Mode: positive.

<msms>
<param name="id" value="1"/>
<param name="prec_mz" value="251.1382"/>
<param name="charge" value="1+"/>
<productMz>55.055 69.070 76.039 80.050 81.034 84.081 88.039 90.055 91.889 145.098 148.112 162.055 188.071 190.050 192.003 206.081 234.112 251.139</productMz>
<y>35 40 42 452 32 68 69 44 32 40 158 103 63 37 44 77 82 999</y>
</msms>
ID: Best ion formula, uncertain: C13H19N2O3+. A better scan would help confirm this. Confidence 0.89. Observed at 0.8 min.
Peaks: 55.055 C4H7+; 69.070 C5H9+; 76.039 C2H6NO2+; 80.050 C5H6N+; 81.034 C5H5O+; 84.081 C5H10N+; 88.039 C3H6NO2+; 90.055 C3H8NO2+; 145.098 C6H13N2O2+; 148.112 C10H14N+; 162.055 C9H8NO2+; 188.071 C11H10NO2+; 206.081 C11H12NO3+; 234.112 C13H16NO3+; 251.139 C13H19N2O3+ (precursor)

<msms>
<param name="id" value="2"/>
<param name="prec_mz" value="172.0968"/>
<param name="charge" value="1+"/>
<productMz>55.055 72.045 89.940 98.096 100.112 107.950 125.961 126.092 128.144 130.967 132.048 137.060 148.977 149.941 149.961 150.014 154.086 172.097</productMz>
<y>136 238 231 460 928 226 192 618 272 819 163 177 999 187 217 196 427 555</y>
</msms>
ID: Likely formula C8H13NO3 ([M+H]+, ion C8H14NO3+). Observed at 0.8 min.

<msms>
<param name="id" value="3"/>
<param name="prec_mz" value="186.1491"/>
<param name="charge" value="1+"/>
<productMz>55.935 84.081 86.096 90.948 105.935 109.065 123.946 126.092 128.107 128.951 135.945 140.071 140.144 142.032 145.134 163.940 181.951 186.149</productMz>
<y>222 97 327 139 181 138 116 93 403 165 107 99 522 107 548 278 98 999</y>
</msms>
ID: Likely formula C10H19NO2 ([M+H]+, ion C10H20NO2+). Observed at 0.8 min.

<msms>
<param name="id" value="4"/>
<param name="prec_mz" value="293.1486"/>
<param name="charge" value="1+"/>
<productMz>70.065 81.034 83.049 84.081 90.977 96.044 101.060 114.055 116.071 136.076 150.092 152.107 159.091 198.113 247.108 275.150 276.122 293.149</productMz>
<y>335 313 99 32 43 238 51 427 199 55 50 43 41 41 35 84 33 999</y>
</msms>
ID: Fragments with one fitting formula: 159.091 C10H11N2+, 152.107 C9H14NO+, 150.092 C9H12NO+, 136.076 C8H10NO+, 116.071 C5H10NO2+, 114.055 C5H8NO2+, 101.060 C5H9O2+, 96.044 C5H6NO+, 84.081 C5H10N+, 83.049 C5H7O+, 81.034 C5H5O+, 70.065 C4H8N+. Often a marker: 70.065 (proline immonium); isomers are possible. Ranked ion formulas (unconfirmed): C15H21N2O4+ (80% of fragment height). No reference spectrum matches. Observed at 0.7 min.

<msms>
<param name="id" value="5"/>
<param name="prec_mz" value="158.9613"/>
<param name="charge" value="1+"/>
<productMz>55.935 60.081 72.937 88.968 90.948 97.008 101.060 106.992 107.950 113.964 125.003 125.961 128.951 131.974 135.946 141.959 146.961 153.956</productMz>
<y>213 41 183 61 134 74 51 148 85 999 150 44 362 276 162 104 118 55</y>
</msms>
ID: Reads as inorganic or metal-containing ion. Confidence 0.80. Observed at 0.7 min.

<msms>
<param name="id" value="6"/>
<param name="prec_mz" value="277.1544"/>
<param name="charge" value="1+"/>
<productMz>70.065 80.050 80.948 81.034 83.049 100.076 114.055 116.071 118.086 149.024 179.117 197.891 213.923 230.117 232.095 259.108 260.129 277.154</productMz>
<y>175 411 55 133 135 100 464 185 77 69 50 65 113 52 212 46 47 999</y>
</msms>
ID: Best ion formula, uncertain: C15H21N2O3+. This ion alone may not settle the call. Confidence 0.53. Observed at 0.8 min.
Peaks: 70.065 C4H8N+; 80.050 C5H6N+; 81.034 C5H5O+; 83.049 C5H7O+; 100.076 C5H10NO+; 114.055 C5H8NO2+; 116.071 C5H10NO2+; 118.086 C5H12NO2+; 149.024 C8H5O3+; 179.117 C10H15N2O+; 230.117 C14H16NO2+; 260.129 C15H18NO3+; 277.154 C15H21N2O3+ (precursor)

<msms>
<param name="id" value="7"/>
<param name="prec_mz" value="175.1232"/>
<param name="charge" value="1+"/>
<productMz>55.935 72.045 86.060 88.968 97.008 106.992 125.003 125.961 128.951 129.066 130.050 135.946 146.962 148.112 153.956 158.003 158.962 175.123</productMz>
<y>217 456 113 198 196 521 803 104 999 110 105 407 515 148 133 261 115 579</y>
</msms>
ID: Best ion formula, uncertain: C11H15N2+. May be an in-source fragment. Some main peaks are unassigned, so the spectrum may be mixed. Observed at 0.8 min.

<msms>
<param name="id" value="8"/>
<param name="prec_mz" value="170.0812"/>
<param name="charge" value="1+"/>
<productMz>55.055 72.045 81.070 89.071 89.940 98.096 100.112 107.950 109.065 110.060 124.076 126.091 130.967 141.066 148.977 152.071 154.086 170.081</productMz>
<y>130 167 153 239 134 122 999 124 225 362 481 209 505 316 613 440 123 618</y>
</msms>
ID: Likely formula C8H11NO3 ([M+H]+, ion C8H12NO3+). Observed at 0.8 min.

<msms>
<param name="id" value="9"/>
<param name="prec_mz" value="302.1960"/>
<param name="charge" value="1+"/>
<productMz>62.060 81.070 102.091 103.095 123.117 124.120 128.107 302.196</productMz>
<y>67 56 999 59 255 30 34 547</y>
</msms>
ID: [M+H]+ of C15H27NO5; best candidate, uncertain: CC1(C)CC(OC(=O)CCC(=O)O)CC(C)(C)N1CCO. Confidence 0.66. Observed at 0.7 min.
Peaks: 62.060 C2H8NO+; 81.070 C6H9+; 102.091 C5H12NO+; 123.117 C9H15+; 302.196 C15H28NO5+ (precursor)
Candidates for C15H27NO5 [M+H]+, with the chance of each: 0.66 CC1(C)CC(OC(=O)CCC(=O)O)CC(C)(C)N1CCO; 0.05 CC1(C)CC(O)CC(C)(C)N1CCOC(=O)CCC(=O)O; 0.04 CCON1C(C)(C)CC(OC(=O)CCC(=O)O)CC1(C)C; 0.03 CC(O)N1C(C)(C)CC(OC(=O)CCC(=O)O)CC1(C)C; 0.22 none of these

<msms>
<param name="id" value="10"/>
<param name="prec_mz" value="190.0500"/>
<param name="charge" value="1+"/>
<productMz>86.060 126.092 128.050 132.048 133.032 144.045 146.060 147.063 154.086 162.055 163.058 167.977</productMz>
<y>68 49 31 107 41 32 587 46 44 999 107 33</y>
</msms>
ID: [M+H]+ of C10H7NO3; best candidate, uncertain: Kynurenic acid, O=C(O)c1cc(=O)c2ccccc2[nH]1. Likely class: Quinolines and derivatives. Confidence 0.56. Observed at 0.8 min.
Peaks: 146.060 C9H8NO+; 162.055 C9H8NO2+
Candidates for C10H7NO3 [M+H]+, with the chance of each: 0.56 Kynurenic acid, O=C(O)c1cc(=O)c2ccccc2[nH]1; 0.05 8-hydroxy-2-quinolinecarboxylic acid, O=C(O)c1ccc2cccc(O)c2n1; 0.39 none of these

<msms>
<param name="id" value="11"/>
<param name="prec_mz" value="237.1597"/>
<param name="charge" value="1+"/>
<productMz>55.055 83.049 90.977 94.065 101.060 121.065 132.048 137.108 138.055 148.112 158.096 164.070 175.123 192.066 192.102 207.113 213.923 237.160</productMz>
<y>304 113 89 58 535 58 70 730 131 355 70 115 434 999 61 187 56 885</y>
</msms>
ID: Best ion formula, uncertain: C13H21N2O2+. Confidence 0.75. Observed at 0.8 min.
Peaks: 55.055 C4H7+; 83.049 C5H7O+; 94.065 C6H8N+; 101.060 C5H9O2+; 121.065 C8H9O+; 137.108 C8H13N2+; 138.055 C7H8NO2+; 148.112 C10H14N+; 158.096 C11H12N+; 164.070 C9H10NO2+; 175.123 C11H15N2+; 192.102 C11H14NO2+; 207.113 C11H15N2O2+; 237.160 C13H21N2O2+ (precursor)

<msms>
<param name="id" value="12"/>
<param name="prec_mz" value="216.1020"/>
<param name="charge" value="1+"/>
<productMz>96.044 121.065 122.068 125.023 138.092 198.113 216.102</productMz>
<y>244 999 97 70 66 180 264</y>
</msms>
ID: Best ion formula, uncertain: C13H14NO2+. Confidence 0.88. Observed at 0.7 min.
Peaks: 96.044 C5H6NO+; 121.065 C8H9O+; 216.102 C13H14NO2+ (precursor)

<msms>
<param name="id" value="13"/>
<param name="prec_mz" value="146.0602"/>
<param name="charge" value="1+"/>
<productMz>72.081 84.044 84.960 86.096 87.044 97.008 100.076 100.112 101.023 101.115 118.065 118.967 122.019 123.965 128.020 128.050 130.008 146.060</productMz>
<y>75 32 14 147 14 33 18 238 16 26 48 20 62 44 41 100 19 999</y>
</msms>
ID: Ion formula C9H8NO+; adduct and structure open. A better scan would help confirm this. Observed at 0.8 min.

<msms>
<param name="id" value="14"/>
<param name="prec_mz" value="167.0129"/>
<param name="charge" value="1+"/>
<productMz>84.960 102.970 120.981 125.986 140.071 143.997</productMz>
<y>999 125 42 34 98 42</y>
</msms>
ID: Reads as inorganic or metal-containing ion. Confidence 0.80. Observed at 0.8 min.

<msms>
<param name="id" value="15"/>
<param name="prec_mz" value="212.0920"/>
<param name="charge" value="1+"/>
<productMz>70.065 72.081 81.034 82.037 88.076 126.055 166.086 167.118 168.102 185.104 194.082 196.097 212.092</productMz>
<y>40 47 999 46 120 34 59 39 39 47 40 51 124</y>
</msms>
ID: [M+H]+ of C10H13NO4; best candidate, uncertain: 1-(furan-2-ylmethyl)-4-hydroxypyrrolidine-2-carboxylic acid, O=C(O)C1CC(O)CN1Cc1ccco1. Confidence 0.52. Observed at 0.8 min.
Peaks: 72.081 C4H10N+; 81.034 C5H5O+; 88.076 C4H10NO+; 166.086 C9H12NO2+; 212.092 C10H14NO4+ (precursor)
Candidates for C10H13NO4 [M+H]+, with the chance of each: 0.52 1-(furan-2-ylmethyl)-4-hydroxypyrrolidine-2-carboxylic acid, O=C(O)C1CC(O)CN1Cc1ccco1; 0.04 3-(furan-2-ylmethylamino)-4-oxopentanoic acid, CC(=O)C(CC(=O)O)NCc1ccco1; 0.04 5-(furan-2-ylmethylamino)-5-oxopentanoic acid, O=C(O)CCCC(=O)NCc1ccco1; 0.40 none of these

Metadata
Sample origin: Homo sapiens
MS platform: Q Exactive
Study design: Stool metabolomics of people with schizophrenia in an aging study, measured by untargeted LC-MS in positive mode across two plates.
Preparation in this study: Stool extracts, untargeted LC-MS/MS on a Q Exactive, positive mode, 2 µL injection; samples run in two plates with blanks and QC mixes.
Method: positive mode, Q Exactive
Clinical group: schizophrenia
Material: stool
Study: Schizophrenia and aging study
Tags: Metabolomics, Stool, LC/MS
Accession: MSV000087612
